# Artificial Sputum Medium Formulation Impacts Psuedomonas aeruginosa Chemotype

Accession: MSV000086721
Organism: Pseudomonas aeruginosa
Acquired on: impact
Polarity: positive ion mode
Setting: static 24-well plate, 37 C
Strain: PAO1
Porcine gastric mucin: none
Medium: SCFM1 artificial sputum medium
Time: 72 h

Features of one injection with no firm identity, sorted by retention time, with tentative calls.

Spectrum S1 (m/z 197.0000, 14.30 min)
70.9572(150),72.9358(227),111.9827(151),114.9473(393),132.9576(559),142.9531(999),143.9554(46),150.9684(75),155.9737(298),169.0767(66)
Likely inorganic or metal-containing ion.

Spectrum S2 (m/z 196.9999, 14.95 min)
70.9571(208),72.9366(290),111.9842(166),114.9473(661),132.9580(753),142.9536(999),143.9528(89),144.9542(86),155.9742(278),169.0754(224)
Likely inorganic or metal-containing ion.

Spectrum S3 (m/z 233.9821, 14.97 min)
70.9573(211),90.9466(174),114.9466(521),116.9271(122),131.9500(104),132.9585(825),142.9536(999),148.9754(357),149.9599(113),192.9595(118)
Likely inorganic or metal-containing ion.
